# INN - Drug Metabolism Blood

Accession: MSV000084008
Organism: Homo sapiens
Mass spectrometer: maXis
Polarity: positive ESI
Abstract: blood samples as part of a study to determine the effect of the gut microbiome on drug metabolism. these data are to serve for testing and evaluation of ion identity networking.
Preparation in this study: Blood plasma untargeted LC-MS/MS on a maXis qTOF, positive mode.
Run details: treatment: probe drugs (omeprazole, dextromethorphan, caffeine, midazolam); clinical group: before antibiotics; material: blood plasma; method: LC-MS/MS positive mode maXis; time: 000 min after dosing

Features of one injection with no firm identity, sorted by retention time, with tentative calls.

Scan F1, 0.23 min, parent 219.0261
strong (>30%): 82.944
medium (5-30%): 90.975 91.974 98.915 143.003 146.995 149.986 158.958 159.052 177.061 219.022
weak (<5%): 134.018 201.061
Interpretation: Reads as inorganic or metal-containing ion. A better scan would help confirm this.

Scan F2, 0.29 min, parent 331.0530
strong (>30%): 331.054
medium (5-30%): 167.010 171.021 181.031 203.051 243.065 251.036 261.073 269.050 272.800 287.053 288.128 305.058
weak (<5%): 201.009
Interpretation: The ion is C10H16KN2O8+. Another ion of the same compound would help confirm this.

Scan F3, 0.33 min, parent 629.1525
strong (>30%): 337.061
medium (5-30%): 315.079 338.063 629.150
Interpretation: Candidate ion formulas, none certain: C27H35O13P2+ 0.09. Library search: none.

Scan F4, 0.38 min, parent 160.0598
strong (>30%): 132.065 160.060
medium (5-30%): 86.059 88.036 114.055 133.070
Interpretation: Ion C6H10NO4+, likely [M+H]+ of C6H9NO4; structure open.
Peak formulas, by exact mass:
  m/z 114.055 C5H8NO2+ (loss of CH2O2)
  m/z 132.065 C5H10NO3+ (loss of CO)
  m/z 160.060 precursor
Structure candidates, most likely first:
  2-(2-oxomorpholin-4-yl)acetic acid, O=C(O)CN1CCOC(=O)C1 as [M+H]+ (11%)
  N-(2-hydroxyethyl)iminodiacetic acid, O=C(O)CN(CCO)CC(=O)O as [M+H-H2O]+ (7%)
  not listed (82%)

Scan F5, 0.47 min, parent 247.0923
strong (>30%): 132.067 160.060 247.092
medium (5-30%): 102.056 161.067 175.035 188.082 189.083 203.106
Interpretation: Ion formula probably C9H15N2O6+. This spectrum alone may not be enough to confirm it.
Peak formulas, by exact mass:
  m/z 160.060 C6H10NO4+ (loss of C3H5NO2)
  m/z 247.092 precursor

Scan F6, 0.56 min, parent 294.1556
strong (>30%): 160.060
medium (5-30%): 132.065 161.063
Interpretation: Ion C12H24NO7+, likely [M+H]+ of C12H23NO7; structure open. Class: Carboxylic acids and derivatives.
Peak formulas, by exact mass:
  m/z 132.065 C5H10NO3+ (loss of C7H14O4)
  m/z 160.060 C6H10NO4+ (loss of C6H14O3)

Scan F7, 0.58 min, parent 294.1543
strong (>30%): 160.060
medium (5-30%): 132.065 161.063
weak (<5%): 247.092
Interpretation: Ion C12H24NO7+, likely [M+H]+ of C12H23NO7; structure open. Class: Carboxylic acids and derivatives.
Peak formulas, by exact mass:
  m/z 132.065 C5H10NO3+ (loss of C7H14O4)
  m/z 160.060 C6H10NO4+ (loss of C6H14O3)

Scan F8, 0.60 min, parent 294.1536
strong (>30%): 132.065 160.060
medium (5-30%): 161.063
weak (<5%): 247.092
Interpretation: Ion C12H24NO7+, likely [M+H]+ of C12H23NO7; structure open.
Peak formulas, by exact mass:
  m/z 132.065 C5H10NO3+ (loss of C7H14O4)
  m/z 160.060 C6H10NO4+ (loss of C6H14O3)

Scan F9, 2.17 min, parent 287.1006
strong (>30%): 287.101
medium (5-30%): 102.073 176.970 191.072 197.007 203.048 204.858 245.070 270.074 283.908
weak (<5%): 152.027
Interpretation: The ion is C13H16N2NaO4+. A better scan would help confirm this.

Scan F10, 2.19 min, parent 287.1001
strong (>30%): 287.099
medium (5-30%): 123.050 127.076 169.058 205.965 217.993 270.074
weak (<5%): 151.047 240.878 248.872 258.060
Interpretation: Tentatively Phenylacetylglutamine, NC(=O)CCC(NC(=O)Cc1ccccc1)C(=O)O (C13H16N2O4, [M+Na]+).
Peak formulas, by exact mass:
  m/z 127.076 C7H11O2+ (loss of C6H5N2NaO2)
  m/z 151.047 C5H8N2NaO2+ (loss of C8H8O2)
  m/z 169.058 C5H10N2NaO3+ (loss of C8H6O)
  m/z 258.060 C11H11N2NaO4+•
  m/z 270.074 C13H13NNaO4+ (loss of NH3)
  m/z 287.099 precursor
Structure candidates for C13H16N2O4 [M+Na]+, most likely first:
  Phenylacetylglutamine, NC(=O)CCC(NC(=O)Cc1ccccc1)C(=O)O (56%)
  not listed (44%)

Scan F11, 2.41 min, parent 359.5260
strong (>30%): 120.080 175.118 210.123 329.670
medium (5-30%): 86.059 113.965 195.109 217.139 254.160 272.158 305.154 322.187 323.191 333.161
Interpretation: Small ions: 120.080 C8H10N+, 86.059 C4H8NO+. Possible markers: 120.080 (phenylalanine immonium). No confident formula. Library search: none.

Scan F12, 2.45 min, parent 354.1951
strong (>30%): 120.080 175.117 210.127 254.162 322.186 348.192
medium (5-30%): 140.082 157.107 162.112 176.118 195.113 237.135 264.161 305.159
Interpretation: Small ions: 157.107 C6H13N4O+, 120.080 C8H10N+. Possible markers: 120.080 (phenylalanine immonium). No confident formula. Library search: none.

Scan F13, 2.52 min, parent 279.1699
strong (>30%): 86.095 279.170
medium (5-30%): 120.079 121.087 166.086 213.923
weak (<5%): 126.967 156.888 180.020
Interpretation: Ion formula probably C15H23N2O3+. A better scan would help confirm this.

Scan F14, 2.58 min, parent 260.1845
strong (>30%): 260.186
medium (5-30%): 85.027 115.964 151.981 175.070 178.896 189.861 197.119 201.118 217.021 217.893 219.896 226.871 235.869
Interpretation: Ion formula probably C13H26NO4+. A better scan would help confirm this.

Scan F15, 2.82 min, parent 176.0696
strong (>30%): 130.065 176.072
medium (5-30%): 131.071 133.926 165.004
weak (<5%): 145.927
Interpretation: Ion C10H10NO2+, likely [M+H]+ of C10H9NO2; structure open.
Peak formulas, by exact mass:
  m/z 130.065 C9H8N+ (loss of CH2O2)
Structure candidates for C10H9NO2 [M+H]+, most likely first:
  Indole-3-acetic acid, O=C(O)Cc1c[nH]c2ccccc12 (31%)
  not listed (69%)

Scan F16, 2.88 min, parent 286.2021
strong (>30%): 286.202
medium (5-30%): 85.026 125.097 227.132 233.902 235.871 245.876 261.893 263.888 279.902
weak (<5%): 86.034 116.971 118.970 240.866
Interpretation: The ion is C15H28NO4+. A better scan would help confirm this.

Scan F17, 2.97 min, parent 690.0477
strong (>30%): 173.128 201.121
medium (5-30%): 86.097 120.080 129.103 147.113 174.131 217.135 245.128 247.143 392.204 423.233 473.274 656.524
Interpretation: Small ions: 120.080 C8H10N+, 86.097 C5H12N+. Possible markers: 86.097 (leucine or isoleucine immonium). No confident formula. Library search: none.

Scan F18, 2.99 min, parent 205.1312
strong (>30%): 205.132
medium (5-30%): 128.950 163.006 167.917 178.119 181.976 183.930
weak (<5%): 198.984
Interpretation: The ion is C10H18N2NaO+. A better scan would help confirm this.

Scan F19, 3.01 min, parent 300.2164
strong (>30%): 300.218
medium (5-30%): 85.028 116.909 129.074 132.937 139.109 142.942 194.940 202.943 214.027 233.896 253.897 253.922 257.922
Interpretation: Ion formula probably C16H30NO4+.

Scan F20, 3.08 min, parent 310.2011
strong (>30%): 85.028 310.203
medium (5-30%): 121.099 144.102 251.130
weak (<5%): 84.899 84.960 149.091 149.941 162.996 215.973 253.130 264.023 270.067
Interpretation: Small ions: 144.102 C7H14NO2+, 85.028 C4H5O2+. No confident formula. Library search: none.

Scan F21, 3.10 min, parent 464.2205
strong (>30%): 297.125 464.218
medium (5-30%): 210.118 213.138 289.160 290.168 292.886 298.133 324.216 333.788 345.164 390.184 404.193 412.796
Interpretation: Candidate ion formulas, none certain: C23H34N3O5S+ 0.09. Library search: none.

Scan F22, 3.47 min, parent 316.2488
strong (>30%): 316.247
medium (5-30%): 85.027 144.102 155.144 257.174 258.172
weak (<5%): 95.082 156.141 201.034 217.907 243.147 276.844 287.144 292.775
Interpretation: The ion is C17H34NO4+.

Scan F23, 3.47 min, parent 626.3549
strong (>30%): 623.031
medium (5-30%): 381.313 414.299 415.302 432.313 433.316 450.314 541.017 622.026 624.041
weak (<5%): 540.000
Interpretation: Ion formula probably C32H52NO11+. Some main peaks are unassigned, so the spectrum may be mixed.

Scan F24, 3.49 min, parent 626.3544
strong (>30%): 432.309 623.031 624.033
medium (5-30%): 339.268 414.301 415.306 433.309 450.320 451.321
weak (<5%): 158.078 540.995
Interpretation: Ion formula probably C32H52NO11+. Some main peaks are unassigned, so the spectrum may be mixed.

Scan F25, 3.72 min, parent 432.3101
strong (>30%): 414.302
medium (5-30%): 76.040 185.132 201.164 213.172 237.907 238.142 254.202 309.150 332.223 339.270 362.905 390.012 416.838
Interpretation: The ion is C26H42NO4+.

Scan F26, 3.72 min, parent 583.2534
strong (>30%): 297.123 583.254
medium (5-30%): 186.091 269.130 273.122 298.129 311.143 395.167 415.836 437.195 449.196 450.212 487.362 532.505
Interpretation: Ion formula probably C33H35N4O6+.
Peak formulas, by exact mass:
  m/z 186.091 C12H12NO+
  m/z 273.122 C15H17N2O3+
  m/z 297.123 C17H17N2O3+
  m/z 311.143 C23H19O+
  m/z 395.167 C30H21N+•
  m/z 437.195 C27H25N4O2+ (loss of C6H10O4)
  m/z 450.212 C26H30N2O5+•
  m/z 583.254 precursor

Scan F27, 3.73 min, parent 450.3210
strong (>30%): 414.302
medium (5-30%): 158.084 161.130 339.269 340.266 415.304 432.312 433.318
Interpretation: The ion is C26H44NO5+. A better scan would help confirm this.

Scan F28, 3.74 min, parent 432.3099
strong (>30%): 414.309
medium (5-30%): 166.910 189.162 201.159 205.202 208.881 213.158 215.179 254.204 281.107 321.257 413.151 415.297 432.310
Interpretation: Ion formula probably C26H42NO4+. Some main peaks are unassigned, so the spectrum may be mixed.

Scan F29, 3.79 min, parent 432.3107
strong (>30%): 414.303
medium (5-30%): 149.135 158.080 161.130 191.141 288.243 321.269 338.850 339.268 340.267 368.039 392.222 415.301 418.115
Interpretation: The ion is C26H42NO4+.
